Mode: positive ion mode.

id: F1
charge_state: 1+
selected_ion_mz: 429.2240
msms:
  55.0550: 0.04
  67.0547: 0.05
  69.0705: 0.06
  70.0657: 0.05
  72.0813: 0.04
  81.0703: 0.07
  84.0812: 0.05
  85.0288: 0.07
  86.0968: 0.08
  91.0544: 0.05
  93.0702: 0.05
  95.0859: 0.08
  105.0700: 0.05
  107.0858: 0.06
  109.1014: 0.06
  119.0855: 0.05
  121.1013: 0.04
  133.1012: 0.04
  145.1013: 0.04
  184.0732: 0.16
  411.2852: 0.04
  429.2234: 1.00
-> By mass alone: 145.1013 C11H13+, 133.1012 C10H13+, 121.1013 C9H13+, 119.0855 C9H11+, 109.1014 C8H13+, 107.0858 C8H11+, 105.0700 C8H9+, 95.0859 C7H11+, 93.0702 C7H9+, 91.0544 C7H7+, 86.0968 C5H12N+, 85.0288 C4H5O2+, 84.0812 C5H10N+, 81.0703 C6H9+, 72.0813 C4H10N+, 70.0657 C4H8N+, 69.0705 C5H9+, 67.0547 C5H7+, 55.0550 C4H7+. Retention time: 168 s.

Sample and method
Source: Mus musculus
Instrument: Q Exactive Plus
Study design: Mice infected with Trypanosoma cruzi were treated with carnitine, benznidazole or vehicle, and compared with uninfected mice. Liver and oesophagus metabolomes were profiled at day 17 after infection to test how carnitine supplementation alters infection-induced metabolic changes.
Time: 17 days after infection
Treatment: infected, carnitine
Material: liver
Health: acute Chagas disease
Strain: C3H/HeJ
Method: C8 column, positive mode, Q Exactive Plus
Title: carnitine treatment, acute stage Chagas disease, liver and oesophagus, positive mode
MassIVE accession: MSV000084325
